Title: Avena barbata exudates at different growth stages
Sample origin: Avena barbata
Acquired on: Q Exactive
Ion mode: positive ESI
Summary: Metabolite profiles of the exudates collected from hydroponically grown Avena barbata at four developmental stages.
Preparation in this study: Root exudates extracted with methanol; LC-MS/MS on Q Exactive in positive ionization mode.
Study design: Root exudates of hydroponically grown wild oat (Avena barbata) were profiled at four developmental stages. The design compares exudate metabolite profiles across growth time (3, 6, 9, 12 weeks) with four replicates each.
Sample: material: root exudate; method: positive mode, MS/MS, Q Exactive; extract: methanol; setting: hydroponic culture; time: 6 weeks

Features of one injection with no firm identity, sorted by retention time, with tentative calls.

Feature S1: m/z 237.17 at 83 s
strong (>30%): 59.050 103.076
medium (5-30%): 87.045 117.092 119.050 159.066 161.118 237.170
Small ions: 161.118 C8H17O3+, 117.092 C6H13O2+, 103.076 C5H11O2+. No confident formula. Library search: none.

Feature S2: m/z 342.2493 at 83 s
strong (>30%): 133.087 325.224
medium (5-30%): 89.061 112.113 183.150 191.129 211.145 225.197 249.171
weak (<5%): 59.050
Small ions: 133.087 C6H13O3+, 112.113 C7H14N+, 89.061 C4H9O2+. No confident formula. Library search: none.

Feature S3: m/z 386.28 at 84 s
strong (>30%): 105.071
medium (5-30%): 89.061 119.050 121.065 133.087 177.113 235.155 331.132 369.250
Small ions: 133.087 C6H13O3+, 121.065 C8H9O+, 105.071 C8H9+, 89.061 C4H9O2+. No confident formula. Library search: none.

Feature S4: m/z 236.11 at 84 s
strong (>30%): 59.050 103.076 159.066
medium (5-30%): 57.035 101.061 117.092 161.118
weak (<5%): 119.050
Small ions: 161.118 C8H17O3+. No confident formula. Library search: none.

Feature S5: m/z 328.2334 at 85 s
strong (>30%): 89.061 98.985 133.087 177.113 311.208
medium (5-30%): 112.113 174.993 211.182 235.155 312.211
Small ions: 112.113 C7H14N+, 89.061 C4H9O2+. No confident formula. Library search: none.

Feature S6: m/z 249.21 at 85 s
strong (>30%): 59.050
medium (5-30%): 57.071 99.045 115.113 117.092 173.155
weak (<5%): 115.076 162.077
No confident formula. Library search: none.

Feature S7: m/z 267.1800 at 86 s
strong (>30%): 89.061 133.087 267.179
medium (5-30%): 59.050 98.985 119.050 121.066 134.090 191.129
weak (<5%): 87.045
Small ions: 133.087 C6H13O3+, 121.066 C8H9O+, 89.061 C4H9O2+. No confident formula. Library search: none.

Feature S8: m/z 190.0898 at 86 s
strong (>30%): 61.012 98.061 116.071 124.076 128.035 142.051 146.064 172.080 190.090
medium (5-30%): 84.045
Small ions: 116.071 C5H10NO2+, 98.061 C5H8NO+, 84.045 C4H6NO+. No confident formula. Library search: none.

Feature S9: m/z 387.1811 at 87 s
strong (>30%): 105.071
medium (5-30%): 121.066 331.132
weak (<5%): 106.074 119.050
Small ions: 121.066 C8H9O+, 105.071 C8H9+. No confident formula. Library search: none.

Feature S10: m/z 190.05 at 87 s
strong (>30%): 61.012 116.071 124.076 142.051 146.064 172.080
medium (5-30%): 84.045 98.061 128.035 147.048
Small ions: 142.051 C6H8NO3+, 128.035 C5H6NO3+, 124.076 C7H10NO+, 116.071 C5H10NO2+, 98.061 C5H8NO+, 84.045 C4H6NO+. No confident formula. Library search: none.

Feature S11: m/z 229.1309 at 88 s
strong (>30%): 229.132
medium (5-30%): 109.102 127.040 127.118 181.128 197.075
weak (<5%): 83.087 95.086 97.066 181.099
Small ions: 109.102 C8H13+, 97.066 C6H9O+, 95.086 C7H11+, 83.087 C6H11+. No confident formula. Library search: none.

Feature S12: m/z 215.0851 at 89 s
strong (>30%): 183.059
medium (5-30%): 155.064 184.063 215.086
No confident formula. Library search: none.

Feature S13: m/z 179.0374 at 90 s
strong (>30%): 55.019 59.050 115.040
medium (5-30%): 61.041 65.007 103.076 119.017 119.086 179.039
Small ions: 115.040 C5H7O3+, 103.076 C5H11O2+. No confident formula. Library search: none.

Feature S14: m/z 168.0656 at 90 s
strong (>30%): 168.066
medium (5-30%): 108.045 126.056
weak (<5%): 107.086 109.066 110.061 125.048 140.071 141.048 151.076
Small ions: 140.071 C7H10NO2+, 126.056 C6H8NO2+, 110.061 C6H8NO+, 109.066 C7H9O+, 108.045 C6H6NO+. No confident formula. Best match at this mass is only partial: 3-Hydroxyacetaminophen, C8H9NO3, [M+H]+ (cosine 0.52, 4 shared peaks).

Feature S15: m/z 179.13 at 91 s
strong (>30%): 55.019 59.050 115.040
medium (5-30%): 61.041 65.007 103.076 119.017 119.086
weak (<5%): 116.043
Small ions: 119.086 C9H11+, 103.076 C5H11O2+. No confident formula. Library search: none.

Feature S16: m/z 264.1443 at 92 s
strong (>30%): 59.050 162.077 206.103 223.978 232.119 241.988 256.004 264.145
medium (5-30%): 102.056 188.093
Small ions: 102.056 C4H8NO2+. No confident formula. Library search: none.

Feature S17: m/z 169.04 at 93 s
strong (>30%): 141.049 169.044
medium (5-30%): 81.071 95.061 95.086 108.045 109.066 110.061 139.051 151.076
Small ions: 95.061 C5H7N2+. No confident formula. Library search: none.

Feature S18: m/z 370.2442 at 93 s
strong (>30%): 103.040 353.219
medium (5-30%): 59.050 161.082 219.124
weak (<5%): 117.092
Small ions: 103.040 C4H7O3+. No confident formula. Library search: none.

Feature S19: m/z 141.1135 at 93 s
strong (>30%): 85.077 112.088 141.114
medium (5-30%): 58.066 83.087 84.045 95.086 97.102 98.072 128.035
Small ions: 85.077 C4H9N2+. No confident formula. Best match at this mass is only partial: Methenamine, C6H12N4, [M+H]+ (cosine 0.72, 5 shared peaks).

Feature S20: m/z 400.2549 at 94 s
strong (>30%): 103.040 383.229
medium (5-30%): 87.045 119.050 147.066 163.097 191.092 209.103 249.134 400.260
Small ions: 103.040 C4H7O3+, 87.045 C4H7O2+. No confident formula. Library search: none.

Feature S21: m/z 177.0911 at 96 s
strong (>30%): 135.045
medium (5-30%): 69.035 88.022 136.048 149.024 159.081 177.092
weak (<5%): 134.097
Small ions: 69.035 C4H5O+. No confident formula. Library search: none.

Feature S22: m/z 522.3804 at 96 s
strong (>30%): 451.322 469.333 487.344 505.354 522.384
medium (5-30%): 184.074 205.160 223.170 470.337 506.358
No confident formula. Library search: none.

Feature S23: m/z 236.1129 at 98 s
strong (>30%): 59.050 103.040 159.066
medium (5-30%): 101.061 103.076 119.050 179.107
Small ions: 103.076 C5H11O2+, 103.040 C4H7O3+, 101.061 C5H9O2+. No confident formula. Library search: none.

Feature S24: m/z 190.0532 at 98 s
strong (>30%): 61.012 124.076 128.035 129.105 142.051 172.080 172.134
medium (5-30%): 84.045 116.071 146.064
Small ions: 142.051 C6H8NO3+, 128.035 C5H6NO3+, 124.076 C7H10NO+, 116.071 C5H10NO2+, 84.045 C4H6NO+. No confident formula. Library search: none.

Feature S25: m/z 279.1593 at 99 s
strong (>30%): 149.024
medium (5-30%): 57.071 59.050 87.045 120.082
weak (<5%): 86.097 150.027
Small ions: 120.082 C8H10N+, 87.045 C4H7O2+. No confident formula. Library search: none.

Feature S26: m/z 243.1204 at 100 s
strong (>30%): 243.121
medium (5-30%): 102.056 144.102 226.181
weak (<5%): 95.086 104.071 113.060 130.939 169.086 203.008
Small ions: 104.071 C4H10NO2+. No confident formula. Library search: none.

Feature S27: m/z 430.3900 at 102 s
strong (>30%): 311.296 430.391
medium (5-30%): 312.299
No confident formula. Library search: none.

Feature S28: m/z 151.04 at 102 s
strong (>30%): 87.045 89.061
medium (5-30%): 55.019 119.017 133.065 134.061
Small ions: 89.061 C4H9O2+, 87.045 C4H7O2+. No confident formula. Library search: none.

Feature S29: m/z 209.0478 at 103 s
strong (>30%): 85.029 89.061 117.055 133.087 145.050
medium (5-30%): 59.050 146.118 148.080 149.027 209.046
Small ions: 133.087 C6H13O3+, 117.055 C5H9O3+, 89.061 C4H9O2+, 85.029 C4H5O2+. No confident formula. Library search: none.

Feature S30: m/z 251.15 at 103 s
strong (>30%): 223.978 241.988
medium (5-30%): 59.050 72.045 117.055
Small ions: 117.055 C5H9O3+, 72.045 C3H6NO+, 59.050 C3H7O+. No confident formula. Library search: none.

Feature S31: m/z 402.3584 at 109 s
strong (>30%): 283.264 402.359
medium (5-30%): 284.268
No confident formula. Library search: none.

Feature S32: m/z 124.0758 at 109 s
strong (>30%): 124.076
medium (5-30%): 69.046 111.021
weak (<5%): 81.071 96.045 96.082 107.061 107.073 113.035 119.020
Small ions: 96.082 C6H10N+, 96.045 C5H6NO+, 81.071 C6H9+, 69.046 C3H5N2+. No confident formula. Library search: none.

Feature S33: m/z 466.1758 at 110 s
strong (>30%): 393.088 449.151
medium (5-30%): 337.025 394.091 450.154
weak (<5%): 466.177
No confident formula. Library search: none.

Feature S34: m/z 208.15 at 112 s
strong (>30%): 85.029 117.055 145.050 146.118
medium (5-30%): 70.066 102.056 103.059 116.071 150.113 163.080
No confident formula. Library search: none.
